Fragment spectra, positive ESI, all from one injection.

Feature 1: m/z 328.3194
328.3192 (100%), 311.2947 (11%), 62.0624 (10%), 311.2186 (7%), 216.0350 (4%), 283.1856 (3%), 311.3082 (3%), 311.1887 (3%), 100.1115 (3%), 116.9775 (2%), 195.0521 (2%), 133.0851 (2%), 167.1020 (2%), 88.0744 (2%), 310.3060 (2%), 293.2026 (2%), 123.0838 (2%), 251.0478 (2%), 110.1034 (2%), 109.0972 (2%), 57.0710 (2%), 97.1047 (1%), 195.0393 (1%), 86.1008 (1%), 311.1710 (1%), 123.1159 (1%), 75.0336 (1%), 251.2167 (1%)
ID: [M+H]+ of C20H41NO2; a weak lead is NAE 18:0, CCCCCCCCCCCCCCCCCC(=O)NCCO or something close to it. Eluted at 3.4 min.

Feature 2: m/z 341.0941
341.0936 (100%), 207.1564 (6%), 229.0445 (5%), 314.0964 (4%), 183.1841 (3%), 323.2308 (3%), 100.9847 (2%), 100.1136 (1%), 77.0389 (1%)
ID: Best ion formula, uncertain: C19H18O4P+. This scan alone may not settle the call. Eluted at 3.4 min.

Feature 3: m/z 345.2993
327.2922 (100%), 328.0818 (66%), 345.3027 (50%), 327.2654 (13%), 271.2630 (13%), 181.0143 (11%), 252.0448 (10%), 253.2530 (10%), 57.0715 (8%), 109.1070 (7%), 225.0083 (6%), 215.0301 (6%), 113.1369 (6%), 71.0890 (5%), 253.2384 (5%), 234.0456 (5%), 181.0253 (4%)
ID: Composition C20H41O4+; not identified further. This scan alone may not settle the call. Eluted at 3.4 min.

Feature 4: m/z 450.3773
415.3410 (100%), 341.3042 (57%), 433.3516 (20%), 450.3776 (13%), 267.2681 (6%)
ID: [M+NH4]+ of C24H48O6; a weak lead is 3-(2,3-Dihydroxypropoxy)-2-hydroxypropyl stearate, CCCCCCCCCCCCCCCCCC(=O)OCC(O)COCC(O)CO or something close to it. Class: Glycerolipids. Eluted at 3.4 min.
Structure candidates for C24H48O6 [M+NH4]+, most likely first: 3-(2,3-Dihydroxypropoxy)-2-hydroxypropyl stearate, CCCCCCCCCCCCCCCCCC(=O)OCC(O)COCC(O)CO, p=0.65 | CC(C)CCCCCCCCCCCCCCC(=O)OCC(O)COCC(O)CO, p=0.09 | CCCCCCCCCCCCCCCCCC(=O)OC(CO)COCC(O)CO, p=0.04 | [2-(2,3-dihydroxypropoxy)-3-hydroxypropyl] octadecanoate, CCCCCCCCCCCCCCCCCC(=O)OCC(CO)OCC(O)CO, p=0.04 | other, p=0.18
Annotated peaks: 450.3776 precursor | 433.3516 C24H49O6+ | 415.3410 C24H47O5+ | 341.3042 C21H41O3+

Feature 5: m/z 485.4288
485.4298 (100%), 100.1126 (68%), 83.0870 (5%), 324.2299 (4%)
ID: Fragments with one fitting formula: 100.1126 C6H14N+. Tentative formulas, best first: C28H57N2O4+ (43% of fragment height). Eluted at 3.4 min.

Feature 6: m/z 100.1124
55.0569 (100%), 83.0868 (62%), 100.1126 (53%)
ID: Composition C6H14N+; not identified further. Eluted at 3.4 min.

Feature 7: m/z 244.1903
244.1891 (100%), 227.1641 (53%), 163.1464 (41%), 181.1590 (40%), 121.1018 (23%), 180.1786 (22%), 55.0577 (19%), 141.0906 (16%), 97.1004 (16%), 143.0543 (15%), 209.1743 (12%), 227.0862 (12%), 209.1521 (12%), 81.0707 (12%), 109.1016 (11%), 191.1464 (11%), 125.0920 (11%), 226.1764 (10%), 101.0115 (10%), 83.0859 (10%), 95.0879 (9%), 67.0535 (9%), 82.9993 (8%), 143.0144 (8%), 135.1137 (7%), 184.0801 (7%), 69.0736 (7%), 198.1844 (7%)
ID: Composition C13H26NO3+; not identified further. This scan alone may not settle the call. Eluted at 3.4 min.

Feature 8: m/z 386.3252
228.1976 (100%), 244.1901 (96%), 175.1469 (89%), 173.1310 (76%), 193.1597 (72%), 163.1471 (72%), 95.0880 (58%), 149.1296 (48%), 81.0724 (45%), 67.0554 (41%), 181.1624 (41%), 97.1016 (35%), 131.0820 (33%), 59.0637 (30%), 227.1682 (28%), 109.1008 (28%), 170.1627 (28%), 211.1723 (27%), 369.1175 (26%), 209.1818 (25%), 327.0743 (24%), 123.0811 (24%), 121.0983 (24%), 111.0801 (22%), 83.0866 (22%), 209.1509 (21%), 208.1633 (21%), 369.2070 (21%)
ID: Fragments with one fitting formula: 123.0811 C8H11O+, 109.1008 C8H13+, 97.1016 C7H13+, 83.0866 C6H11+. Eluted at 3.4 min.

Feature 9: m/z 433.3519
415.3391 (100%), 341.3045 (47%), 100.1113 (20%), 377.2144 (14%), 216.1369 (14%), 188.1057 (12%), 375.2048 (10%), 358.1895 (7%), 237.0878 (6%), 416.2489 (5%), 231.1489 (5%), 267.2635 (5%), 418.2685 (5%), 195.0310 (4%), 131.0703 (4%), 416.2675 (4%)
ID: Composition C24H49O6+; not identified further. This scan alone may not settle the call. Eluted at 3.4 min.

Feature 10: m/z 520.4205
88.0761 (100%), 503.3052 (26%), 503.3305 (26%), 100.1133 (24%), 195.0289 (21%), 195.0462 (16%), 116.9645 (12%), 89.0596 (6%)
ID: Fragments with one fitting formula: 89.0596 C4H9O2+, 88.0761 C4H10NO+. Eluted at 3.5 min.

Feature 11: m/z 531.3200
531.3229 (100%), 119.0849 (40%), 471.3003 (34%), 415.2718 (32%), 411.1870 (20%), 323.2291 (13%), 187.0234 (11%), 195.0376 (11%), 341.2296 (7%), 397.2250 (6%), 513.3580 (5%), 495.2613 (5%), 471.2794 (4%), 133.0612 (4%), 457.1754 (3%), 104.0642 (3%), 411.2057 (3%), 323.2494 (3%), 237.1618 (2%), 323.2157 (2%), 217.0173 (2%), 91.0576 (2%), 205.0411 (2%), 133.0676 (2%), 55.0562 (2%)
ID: Precursor loses C2H4O2 to 471.3003. Fragments with one fitting formula: 119.0849 C9H11+. Eluted at 3.5 min.

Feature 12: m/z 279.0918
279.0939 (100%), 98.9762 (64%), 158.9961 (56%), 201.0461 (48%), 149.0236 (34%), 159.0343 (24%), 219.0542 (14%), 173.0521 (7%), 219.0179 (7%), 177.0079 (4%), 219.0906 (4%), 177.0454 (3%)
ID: Composition C18H16OP+; not identified further. Eluted at 3.5 min.

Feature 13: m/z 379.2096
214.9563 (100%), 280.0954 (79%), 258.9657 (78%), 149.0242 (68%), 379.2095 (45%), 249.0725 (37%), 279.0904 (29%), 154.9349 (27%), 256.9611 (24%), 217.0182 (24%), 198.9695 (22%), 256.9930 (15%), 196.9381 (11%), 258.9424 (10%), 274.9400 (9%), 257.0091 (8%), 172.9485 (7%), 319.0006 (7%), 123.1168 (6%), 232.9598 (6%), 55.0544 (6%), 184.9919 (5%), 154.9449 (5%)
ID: Fragments with one fitting formula: 123.1168 C9H15+, 55.0544 C4H7+. Eluted at 3.5 min.

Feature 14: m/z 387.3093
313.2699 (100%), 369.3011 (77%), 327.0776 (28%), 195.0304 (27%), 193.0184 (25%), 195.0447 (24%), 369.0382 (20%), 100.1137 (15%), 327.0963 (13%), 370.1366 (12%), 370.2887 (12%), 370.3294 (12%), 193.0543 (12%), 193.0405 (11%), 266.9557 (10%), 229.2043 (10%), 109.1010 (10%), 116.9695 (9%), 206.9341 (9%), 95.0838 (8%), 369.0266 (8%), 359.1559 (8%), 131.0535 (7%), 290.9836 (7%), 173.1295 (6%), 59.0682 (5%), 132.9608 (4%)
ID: Precursor loses H2O to 369.3011. Fragments with one fitting formula: 109.1010 C8H13+. Eluted at 3.5 min.

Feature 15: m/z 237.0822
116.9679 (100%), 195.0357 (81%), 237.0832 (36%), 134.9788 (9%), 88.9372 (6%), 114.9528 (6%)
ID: Probably not a sample metabolite as such: calcium adduct ion, CaC8H21O3S+. Eluted at 3.6 min.

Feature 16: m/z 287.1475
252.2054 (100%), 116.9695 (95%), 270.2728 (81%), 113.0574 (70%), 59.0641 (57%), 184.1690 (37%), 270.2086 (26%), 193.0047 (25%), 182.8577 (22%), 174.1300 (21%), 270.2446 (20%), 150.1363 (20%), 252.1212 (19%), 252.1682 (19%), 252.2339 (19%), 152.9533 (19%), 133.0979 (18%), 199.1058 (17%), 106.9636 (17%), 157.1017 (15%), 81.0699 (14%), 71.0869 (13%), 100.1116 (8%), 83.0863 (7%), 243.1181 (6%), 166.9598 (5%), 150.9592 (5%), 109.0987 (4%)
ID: Composition C14H23O6+; not identified further. Another ion of the same compound would help confirm this. Eluted at 3.6 min.

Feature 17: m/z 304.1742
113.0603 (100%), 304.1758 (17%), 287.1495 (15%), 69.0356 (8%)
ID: [M+NH4]+ of C14H22O6; a weak lead is C=C(C)C(=O)OCCOCCOCCOC(=O)C(=C)C or something close to it. Class: Carboxylic acids and derivatives. Eluted at 3.6 min.
Structure candidates for C14H22O6 [M+NH4]+, most likely first: C=C(C)C(=O)OCCOCCOCCOC(=O)C(=C)C, p=0.47 | other, p=0.53
Annotated peaks: 304.1758 precursor | 287.1495 C14H23O6+ | 113.0603 C6H9O2+

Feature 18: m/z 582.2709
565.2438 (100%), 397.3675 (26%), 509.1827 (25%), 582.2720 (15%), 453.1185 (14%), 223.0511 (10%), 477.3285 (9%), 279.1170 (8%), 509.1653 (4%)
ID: Best ion formula, uncertain: C29H46NO7P2+. Eluted at 3.6 min.

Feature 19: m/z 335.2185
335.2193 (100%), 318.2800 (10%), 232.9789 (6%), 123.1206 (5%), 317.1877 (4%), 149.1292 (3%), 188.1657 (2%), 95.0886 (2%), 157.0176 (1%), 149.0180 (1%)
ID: Best ion formula, uncertain: C18H32NaO4+. Another ion of the same compound would help confirm this. Eluted at 3.6 min.

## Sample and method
Organism: Mus musculus
Genotype: ob/+ heterozygote
Strain: BTBR
Time: 36 weeks of age
Material: sciatic nerve
Method: QTOF positive mode
Treatment: high-fat diet (54% kcal lard)
Project: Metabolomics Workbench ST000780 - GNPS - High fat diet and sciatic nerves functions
